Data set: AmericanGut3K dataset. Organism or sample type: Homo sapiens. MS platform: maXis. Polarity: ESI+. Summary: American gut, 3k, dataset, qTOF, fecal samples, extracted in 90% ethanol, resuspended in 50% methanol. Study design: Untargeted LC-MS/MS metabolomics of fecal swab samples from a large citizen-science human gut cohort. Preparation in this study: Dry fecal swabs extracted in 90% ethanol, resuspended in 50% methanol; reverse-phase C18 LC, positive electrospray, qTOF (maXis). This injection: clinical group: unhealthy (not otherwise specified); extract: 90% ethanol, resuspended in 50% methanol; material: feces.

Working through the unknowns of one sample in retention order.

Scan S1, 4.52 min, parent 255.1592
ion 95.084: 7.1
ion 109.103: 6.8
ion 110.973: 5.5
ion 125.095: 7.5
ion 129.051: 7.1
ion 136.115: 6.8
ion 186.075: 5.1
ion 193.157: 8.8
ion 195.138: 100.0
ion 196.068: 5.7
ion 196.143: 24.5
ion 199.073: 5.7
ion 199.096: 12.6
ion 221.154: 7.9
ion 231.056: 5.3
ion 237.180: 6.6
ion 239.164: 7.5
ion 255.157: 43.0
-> Likely formula C14H22O4 ([M+H]+, ion C14H23O4+). A better scan would help confirm this.

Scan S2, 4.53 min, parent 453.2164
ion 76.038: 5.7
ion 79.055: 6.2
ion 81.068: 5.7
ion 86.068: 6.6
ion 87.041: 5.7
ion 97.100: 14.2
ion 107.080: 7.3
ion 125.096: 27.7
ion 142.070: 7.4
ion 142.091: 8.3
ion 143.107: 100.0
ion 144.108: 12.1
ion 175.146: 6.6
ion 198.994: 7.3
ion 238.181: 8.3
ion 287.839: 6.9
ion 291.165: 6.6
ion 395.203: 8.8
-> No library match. No confident formula. Fragments with one fitting formula: 125.096 C8H13O+, 79.055 C6H7+, 76.038 C2H6NO2+.

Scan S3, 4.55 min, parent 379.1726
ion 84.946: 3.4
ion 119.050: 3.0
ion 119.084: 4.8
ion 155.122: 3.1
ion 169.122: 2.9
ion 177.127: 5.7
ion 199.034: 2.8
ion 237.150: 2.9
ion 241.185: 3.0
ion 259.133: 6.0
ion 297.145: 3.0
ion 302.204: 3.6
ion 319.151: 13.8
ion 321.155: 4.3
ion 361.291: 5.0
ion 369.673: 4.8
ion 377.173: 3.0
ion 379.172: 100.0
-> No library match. No confident formula. Neutral losses: C2H4O2 to 319.151. Fragments with one fitting formula: 169.122 C10H17O2+.
